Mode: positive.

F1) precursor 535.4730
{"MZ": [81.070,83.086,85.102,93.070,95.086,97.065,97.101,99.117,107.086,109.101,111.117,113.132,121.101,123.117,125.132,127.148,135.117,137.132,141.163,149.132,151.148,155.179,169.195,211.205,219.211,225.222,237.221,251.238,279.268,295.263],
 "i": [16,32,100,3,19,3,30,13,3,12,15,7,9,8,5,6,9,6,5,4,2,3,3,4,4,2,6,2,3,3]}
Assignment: Low-mass fragments fit 137.132 C10H17+, 135.117 C10H15+, 127.148 C9H19+, 123.117 C9H15+, 121.101 C9H13+, 113.132 C8H17+, 111.117 C8H15+, 109.101 C8H13+, 99.117 C7H15+, 97.101 C7H13+, 95.086 C7H11+, 85.102 C6H13+, 83.086 C6H11+, 81.070 C6H9+. The spectrum may be mixed. tR 1046 s. CE 25.

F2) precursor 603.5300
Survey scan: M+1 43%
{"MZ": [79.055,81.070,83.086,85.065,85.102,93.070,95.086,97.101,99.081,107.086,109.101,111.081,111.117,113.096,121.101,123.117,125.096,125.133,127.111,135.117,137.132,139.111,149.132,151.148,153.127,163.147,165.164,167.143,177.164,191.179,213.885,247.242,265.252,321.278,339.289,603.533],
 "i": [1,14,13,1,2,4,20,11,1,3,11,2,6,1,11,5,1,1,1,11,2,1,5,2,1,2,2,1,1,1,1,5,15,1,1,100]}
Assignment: Formula candidates: C34H71N2O6+ (94% of fragment height). Low-mass fragments fit 165.164 C12H21+, 149.132 C11H17+, 137.132 C10H17+, 135.117 C10H15+, 125.133 C9H17+, 123.117 C9H15+, 121.101 C9H13+, 111.117 C8H15+, 111.081 C7H11O+, 109.101 C8H13+, 107.086 C8H11+, 97.101 C7H13+, 95.086 C7H11+, 93.070 C7H9+, 85.102 C6H13+, 83.086 C6H11+, 81.070 C6H9+, 79.055 C6H7+. tR 1049 s. CE 25.

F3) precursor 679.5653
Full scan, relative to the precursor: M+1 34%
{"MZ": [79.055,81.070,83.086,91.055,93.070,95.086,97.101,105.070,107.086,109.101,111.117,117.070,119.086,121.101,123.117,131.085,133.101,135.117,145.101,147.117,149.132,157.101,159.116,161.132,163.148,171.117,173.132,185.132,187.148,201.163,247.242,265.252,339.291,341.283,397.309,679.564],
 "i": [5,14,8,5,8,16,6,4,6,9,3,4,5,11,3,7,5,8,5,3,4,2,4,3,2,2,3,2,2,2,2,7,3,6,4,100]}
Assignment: C45H75O4+; most likely C45H76O5 as [M+H-H2O]+. No structure assigned. Confidence 0.80. tR 1047 s. CE 25.
Peak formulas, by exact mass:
- m/z 79.055 C6H7+
- m/z 81.070 C6H9+
- m/z 83.086 C6H11+
- m/z 91.055 C7H7+
- m/z 93.070 C7H9+
- m/z 95.086 C7H11+
- m/z 97.101 C7H13+
- m/z 105.070 C8H9+
- m/z 107.086 C8H11+
- m/z 109.101 C8H13+
- m/z 111.117 C8H15+
- m/z 117.070 C9H9+
- m/z 119.086 C9H11+
- m/z 121.101 C9H13+
- m/z 123.117 C9H15+
- m/z 131.085 C10H11+
- m/z 133.101 C10H13+
- m/z 135.117 C10H15+
- m/z 145.101 C11H13+
- m/z 147.117 C11H15+
- m/z 149.132 C11H17+
- m/z 157.101 C12H13+
- m/z 159.116 C12H15+
- m/z 161.132 C12H17+
- m/z 163.148 C12H19+
- m/z 171.117 C13H15+
- m/z 173.132 C13H17+
- m/z 185.132 C14H17+
- m/z 187.148 C14H19+
- m/z 201.163 C15H21+
- m/z 247.242 C18H31+
- m/z 265.252 C18H33O+
- m/z 341.283 C24H37O+
- m/z 397.309 C27H41O2+
- m/z 679.564 C45H75O4+ (precursor)

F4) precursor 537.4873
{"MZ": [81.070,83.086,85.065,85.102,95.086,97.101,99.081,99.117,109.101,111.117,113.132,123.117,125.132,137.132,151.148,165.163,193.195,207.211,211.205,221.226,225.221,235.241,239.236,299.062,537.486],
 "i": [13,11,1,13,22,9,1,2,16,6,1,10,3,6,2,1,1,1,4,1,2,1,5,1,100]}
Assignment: Low-mass fragments fit 151.148 C11H19+, 137.132 C10H17+, 125.132 C9H17+, 123.117 C9H15+, 111.117 C8H15+, 109.101 C8H13+, 99.117 C7H15+, 97.101 C7H13+, 95.086 C7H11+, 85.102 C6H13+, 83.086 C6H11+, 81.070 C6H9+. tR 1040 s. CE 25.

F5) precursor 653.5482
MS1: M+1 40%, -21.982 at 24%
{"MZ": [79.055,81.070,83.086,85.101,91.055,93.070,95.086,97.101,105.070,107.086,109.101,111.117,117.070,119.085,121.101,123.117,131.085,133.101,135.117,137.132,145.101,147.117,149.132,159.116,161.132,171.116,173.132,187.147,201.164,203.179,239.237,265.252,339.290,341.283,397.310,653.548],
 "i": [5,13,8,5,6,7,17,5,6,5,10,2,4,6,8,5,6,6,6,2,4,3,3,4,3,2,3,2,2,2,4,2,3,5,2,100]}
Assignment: Ion formula probably C43H73O4+. Class: Glycerolipids. Confidence 0.88. tR 1048 s. CE 25.
Peak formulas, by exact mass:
- m/z 79.055 C6H7+
- m/z 81.070 C6H9+
- m/z 83.086 C6H11+
- m/z 85.101 C6H13+
- m/z 91.055 C7H7+
- m/z 93.070 C7H9+
- m/z 95.086 C7H11+
- m/z 97.101 C7H13+
- m/z 105.070 C8H9+
- m/z 107.086 C8H11+
- m/z 109.101 C8H13+
- m/z 111.117 C8H15+
- m/z 117.070 C9H9+
- m/z 119.085 C9H11+
- m/z 121.101 C9H13+
- m/z 123.117 C9H15+
- m/z 131.085 C10H11+
- m/z 133.101 C10H13+
- m/z 135.117 C10H15+
- m/z 137.132 C10H17+
- m/z 145.101 C11H13+
- m/z 147.117 C11H15+
- m/z 149.132 C11H17+
- m/z 159.116 C12H15+
- m/z 161.132 C12H17+
- m/z 171.116 C13H15+
- m/z 173.132 C13H17+
- m/z 201.164 C15H21+
- m/z 203.179 C15H23+
- m/z 239.237 C16H31O+
- m/z 265.252 C18H33O+
- m/z 339.290 C21H39O3+
- m/z 341.283 C24H37O+
- m/z 397.310 C27H41O2+
- m/z 653.548 C43H73O4+ (precursor)

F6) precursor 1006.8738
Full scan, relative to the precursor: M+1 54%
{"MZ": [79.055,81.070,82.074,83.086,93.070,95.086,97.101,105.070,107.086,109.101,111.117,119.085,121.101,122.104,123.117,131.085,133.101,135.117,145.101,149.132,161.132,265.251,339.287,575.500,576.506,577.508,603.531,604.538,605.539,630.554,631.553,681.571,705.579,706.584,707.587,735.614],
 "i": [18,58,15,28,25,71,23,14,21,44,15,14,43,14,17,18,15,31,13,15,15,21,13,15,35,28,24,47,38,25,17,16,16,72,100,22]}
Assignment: Ion formula probably C63H117NNaO6+. Another ion of the same compound would help confirm this. Confidence 0.64. tR 1048 s. CE 25.
Peak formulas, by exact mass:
- m/z 79.055 C6H7+
- m/z 81.070 C6H9+
- m/z 83.086 C6H11+
- m/z 93.070 C7H9+
- m/z 95.086 C7H11+
- m/z 97.101 C7H13+
- m/z 105.070 C8H9+
- m/z 107.086 C8H11+
- m/z 109.101 C8H13+
- m/z 111.117 C8H15+
- m/z 119.085 C9H11+
- m/z 121.101 C9H13+
- m/z 123.117 C9H15+
- m/z 131.085 C10H11+
- m/z 133.101 C10H13+
- m/z 135.117 C10H15+
- m/z 145.101 C11H13+
- m/z 149.132 C11H17+
- m/z 161.132 C12H17+
- m/z 265.251 C16H34NaO+
- m/z 339.287 C19H40NaO3+
- m/z 575.500 C35H68NaO4+
- m/z 577.508 C36H67NO4+•
- m/z 603.531 C37H72NaO4+
- m/z 605.539 C38H71NO4+•
- m/z 705.579 C45H78NaO4+
- m/z 735.614 C46H82NNaO4+•

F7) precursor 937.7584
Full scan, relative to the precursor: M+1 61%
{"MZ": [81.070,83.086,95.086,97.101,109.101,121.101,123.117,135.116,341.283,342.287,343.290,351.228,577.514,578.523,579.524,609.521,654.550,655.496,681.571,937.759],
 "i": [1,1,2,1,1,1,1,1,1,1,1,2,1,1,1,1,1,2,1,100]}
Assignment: Ion formula probably C58H106KO6+. Another ion of the same compound would help confirm this. tR 1046 s. CE 25.

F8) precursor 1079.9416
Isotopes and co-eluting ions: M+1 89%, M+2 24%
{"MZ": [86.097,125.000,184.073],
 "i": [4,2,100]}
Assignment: Ion formula probably C65H128N2O7P+. Confidence 0.71. tR 1048 s. CE 25.
Peak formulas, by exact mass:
- m/z 86.097 C5H12N+
- m/z 184.073 C5H15NO4P+

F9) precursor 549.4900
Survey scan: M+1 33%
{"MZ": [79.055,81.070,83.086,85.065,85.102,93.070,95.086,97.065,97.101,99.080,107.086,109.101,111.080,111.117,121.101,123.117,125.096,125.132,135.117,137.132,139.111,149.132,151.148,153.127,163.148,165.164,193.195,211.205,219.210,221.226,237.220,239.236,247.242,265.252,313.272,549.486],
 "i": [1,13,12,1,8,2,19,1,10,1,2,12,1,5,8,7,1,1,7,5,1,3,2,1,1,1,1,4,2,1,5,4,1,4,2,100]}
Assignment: Low-mass fragments fit 163.148 C12H19+, 151.148 C11H19+, 149.132 C11H17+, 137.132 C10H17+, 135.117 C10H15+, 125.132 C9H17+, 123.117 C9H15+, 121.101 C9H13+, 111.117 C8H15+, 109.101 C8H13+, 107.086 C8H11+, 97.101 C7H13+, 95.086 C7H11+, 93.070 C7H9+, 85.102 C6H13+, 85.065 C5H9O+, 83.086 C6H11+, 81.070 C6H9+. tR 1046 s. CE 25.

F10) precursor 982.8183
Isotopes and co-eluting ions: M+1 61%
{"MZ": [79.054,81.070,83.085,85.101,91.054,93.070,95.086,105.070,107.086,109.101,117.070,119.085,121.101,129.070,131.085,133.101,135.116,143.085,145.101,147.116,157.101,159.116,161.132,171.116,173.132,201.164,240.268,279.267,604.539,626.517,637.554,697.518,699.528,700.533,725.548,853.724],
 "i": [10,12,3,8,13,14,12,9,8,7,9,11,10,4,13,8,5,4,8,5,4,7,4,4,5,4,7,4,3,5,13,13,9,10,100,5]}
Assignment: Ion formula probably C60H113KNO6+. Another ion of the same compound would help confirm this. Confidence 0.84. tR 1040 s. CE 25.
Peak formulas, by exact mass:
- m/z 79.054 C6H7+
- m/z 81.070 C6H9+
- m/z 85.101 C6H13+
- m/z 91.054 C7H7+
- m/z 93.070 C7H9+
- m/z 95.086 C7H11+
- m/z 105.070 C8H9+
- m/z 107.086 C8H11+
- m/z 109.101 C8H13+
- m/z 117.070 C9H9+
- m/z 119.085 C9H11+
- m/z 121.101 C9H13+
- m/z 131.085 C10H11+
- m/z 133.101 C10H13+
- m/z 135.116 C10H15+
- m/z 143.085 C11H11+
- m/z 145.101 C11H13+
- m/z 147.116 C11H15+
- m/z 157.101 C12H13+
- m/z 159.116 C12H15+
- m/z 161.132 C12H17+
- m/z 173.132 C13H17+
- m/z 240.268 C16H34N+
- m/z 637.554 C38H78KO4+
- m/z 697.518 C42H74KO5+
- m/z 725.548 C44H78KO5+

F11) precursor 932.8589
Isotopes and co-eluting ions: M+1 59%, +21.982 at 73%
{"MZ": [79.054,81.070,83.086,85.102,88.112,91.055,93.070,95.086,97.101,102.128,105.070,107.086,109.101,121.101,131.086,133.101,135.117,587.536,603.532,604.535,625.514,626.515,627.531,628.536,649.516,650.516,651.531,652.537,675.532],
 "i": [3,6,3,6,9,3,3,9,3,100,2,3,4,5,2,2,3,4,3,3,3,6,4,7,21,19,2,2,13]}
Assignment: Ion formula probably C59H114NO6+. This scan alone may not settle the call. Confidence 0.79. tR 1041 s. CE 25.
Peak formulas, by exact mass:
- m/z 81.070 C6H9+
- m/z 85.102 C6H13+
- m/z 95.086 C7H11+
- m/z 109.101 C8H13+
- m/z 121.101 C9H13+

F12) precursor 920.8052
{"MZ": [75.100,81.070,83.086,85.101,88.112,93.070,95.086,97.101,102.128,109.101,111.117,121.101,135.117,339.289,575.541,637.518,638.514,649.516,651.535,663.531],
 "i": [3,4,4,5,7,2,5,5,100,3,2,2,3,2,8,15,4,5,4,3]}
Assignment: Ion formula probably C60H106NO5+. Another ion of the same compound would help confirm this. Confidence 0.70. The spectrum may be mixed. tR 1045 s. CE 25.
Peak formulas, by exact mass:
- m/z 81.070 C6H9+
- m/z 83.086 C6H11+
- m/z 85.101 C6H13+
- m/z 88.112 C5H14N+
- m/z 95.086 C7H11+
- m/z 97.101 C7H13+
- m/z 102.128 C6H16N+
- m/z 575.541 C38H71O3+
- m/z 637.518 C42H69O4+
- m/z 638.514 C41H68NO4+

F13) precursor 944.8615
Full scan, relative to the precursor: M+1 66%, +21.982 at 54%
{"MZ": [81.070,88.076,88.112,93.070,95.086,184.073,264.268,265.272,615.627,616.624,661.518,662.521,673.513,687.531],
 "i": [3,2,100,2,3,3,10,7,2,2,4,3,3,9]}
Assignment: Ion formula probably C60H114NO6+. Confidence 0.85. tR 1043 s. CE 25.

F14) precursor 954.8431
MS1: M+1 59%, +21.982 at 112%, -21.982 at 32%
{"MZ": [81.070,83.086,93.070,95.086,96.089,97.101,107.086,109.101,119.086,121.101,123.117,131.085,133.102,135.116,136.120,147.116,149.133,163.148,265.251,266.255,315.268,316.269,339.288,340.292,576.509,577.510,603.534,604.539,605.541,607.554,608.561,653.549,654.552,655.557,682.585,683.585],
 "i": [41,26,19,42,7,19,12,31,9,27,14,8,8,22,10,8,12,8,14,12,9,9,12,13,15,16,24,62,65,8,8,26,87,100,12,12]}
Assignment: Ion formula probably C59H113NNaO6+. Another ion of the same compound would help confirm this. Confidence 0.68. tR 1043 s. CE 25.
Peak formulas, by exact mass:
- m/z 81.070 C6H9+
- m/z 83.086 C6H11+
- m/z 93.070 C7H9+
- m/z 95.086 C7H11+
- m/z 97.101 C7H13+
- m/z 107.086 C8H11+
- m/z 109.101 C8H13+
- m/z 119.086 C9H11+
- m/z 121.101 C9H13+
- m/z 123.117 C9H15+
- m/z 131.085 C10H11+
- m/z 133.102 C10H13+
- m/z 135.116 C10H15+
- m/z 147.116 C11H15+
- m/z 149.133 C11H17+
- m/z 163.148 C12H19+
- m/z 265.251 C16H34NaO+
- m/z 315.268 C22H35O+
- m/z 608.561 C38H74NO4+
- m/z 653.549 C41H74NaO4+
- m/z 683.585 C42H78NNaO4+•

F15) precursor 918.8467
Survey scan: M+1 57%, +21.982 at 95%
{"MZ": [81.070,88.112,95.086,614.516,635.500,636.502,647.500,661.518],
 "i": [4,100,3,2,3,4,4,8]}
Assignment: Ion formula probably C58H112NO6+. Confidence 0.75. tR 1042 s. CE 25.

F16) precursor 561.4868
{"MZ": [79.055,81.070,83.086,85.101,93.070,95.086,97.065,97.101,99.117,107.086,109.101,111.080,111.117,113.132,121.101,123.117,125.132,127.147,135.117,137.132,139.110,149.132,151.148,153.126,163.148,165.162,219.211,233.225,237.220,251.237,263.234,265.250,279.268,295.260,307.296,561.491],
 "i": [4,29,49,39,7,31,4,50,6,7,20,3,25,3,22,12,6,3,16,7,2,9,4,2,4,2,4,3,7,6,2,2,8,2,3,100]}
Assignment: Ion formula probably C36H65O4+. The spectrum may be mixed. tR 1049 s. CE 25.
Peak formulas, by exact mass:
- m/z 79.055 C6H7+
- m/z 81.070 C6H9+
- m/z 83.086 C6H11+
- m/z 85.101 C6H13+
- m/z 93.070 C7H9+
- m/z 95.086 C7H11+
- m/z 97.065 C6H9O+
- m/z 97.101 C7H13+
- m/z 99.117 C7H15+
- m/z 107.086 C8H11+
- m/z 109.101 C8H13+
- m/z 111.080 C7H11O+
- m/z 111.117 C8H15+
- m/z 113.132 C8H17+
- m/z 121.101 C9H13+
- m/z 123.117 C9H15+
- m/z 125.132 C9H17+
- m/z 135.117 C10H15+
- m/z 137.132 C10H17+
- m/z 149.132 C11H17+
- m/z 151.148 C11H19+
- m/z 163.148 C12H19+
- m/z 219.211 C16H27+
- m/z 251.237 C17H31O+
- m/z 279.268 C19H35O+
- m/z 561.491 C36H65O4+ (precursor)

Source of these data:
Organism: Homo sapiens
Acquired on: ABI Sciex 6600 TripleTOF
Material: Cultured cells
Strain: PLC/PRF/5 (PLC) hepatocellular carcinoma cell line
Genotype: wild type
Sample: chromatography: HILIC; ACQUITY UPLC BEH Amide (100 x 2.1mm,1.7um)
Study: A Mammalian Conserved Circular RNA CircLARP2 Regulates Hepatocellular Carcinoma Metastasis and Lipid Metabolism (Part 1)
